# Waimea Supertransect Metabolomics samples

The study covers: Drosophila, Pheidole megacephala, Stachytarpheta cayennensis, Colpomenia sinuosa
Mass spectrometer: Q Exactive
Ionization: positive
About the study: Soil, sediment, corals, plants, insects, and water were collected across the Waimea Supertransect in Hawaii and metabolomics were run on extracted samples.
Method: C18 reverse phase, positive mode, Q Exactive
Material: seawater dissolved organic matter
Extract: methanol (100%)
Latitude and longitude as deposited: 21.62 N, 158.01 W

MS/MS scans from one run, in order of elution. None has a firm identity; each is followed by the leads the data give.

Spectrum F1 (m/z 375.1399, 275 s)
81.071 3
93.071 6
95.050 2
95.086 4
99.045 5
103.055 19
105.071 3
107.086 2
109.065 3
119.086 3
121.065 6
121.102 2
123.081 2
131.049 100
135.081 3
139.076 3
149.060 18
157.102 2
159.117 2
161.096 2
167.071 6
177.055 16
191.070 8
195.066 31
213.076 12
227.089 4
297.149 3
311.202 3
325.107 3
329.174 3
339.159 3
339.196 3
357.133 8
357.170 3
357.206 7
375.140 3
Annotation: By mass alone: 121.065 C8H9O+, 103.055 C8H7+, 99.045 C5H7O2+, 93.071 C7H9+. No formula scored well. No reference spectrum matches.

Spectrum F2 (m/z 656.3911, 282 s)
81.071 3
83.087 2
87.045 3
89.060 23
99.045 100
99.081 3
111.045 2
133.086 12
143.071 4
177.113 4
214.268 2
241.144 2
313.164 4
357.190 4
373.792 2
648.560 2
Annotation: By mass alone: 99.045 C5H7O2+, 89.060 C4H9O2+. Candidate ion formulas, none certain: C32H60NNaO9P+ (86% of fragment height). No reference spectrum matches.

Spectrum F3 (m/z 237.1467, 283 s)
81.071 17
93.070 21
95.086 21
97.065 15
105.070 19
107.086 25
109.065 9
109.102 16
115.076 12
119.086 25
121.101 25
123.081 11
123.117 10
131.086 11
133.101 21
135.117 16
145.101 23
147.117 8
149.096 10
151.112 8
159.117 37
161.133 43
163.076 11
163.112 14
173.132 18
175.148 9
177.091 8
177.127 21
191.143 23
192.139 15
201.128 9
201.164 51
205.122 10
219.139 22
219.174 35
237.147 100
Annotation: Likely formula C12H22O3 ([M+Na]+, ion C12H22NaO3+). Another ion of the same compound would help confirm this. Confidence 0.79.
Annotated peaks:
- m/z 81.071 C6H9+
- m/z 93.070 C7H9+
- m/z 95.086 C7H11+
- m/z 97.065 C6H9O+
- m/z 105.070 C8H9+
- m/z 107.086 C8H11+
- m/z 109.065 C7H9O+
- m/z 109.102 C8H13+
- m/z 115.076 C6H11O2+
- m/z 119.086 C9H11+
- m/z 121.101 C9H13+
- m/z 123.081 C8H11O+
- m/z 123.117 C9H15+
- m/z 131.086 C10H11+
- m/z 133.101 C10H13+
- m/z 135.117 C10H15+
- m/z 145.101 C11H13+ (CH9NaO3 lost)
- m/z 147.117 C11H15+ (CH7NaO3 lost)
- m/z 149.096 C10H13O+ (C2H9NaO2 lost)
- m/z 151.112 C10H15O+ (C2H7NaO2 lost)
- m/z 159.117 C12H15+ (H7NaO3 lost)
- m/z 161.133 C12H17+ (H5NaO3 lost)
- m/z 163.112 C11H15O+ (CH7NaO2 lost)
- m/z 177.127 C12H17O+ (H5NaO2 lost)
- m/z 237.147 C12H22NaO3+ precursor
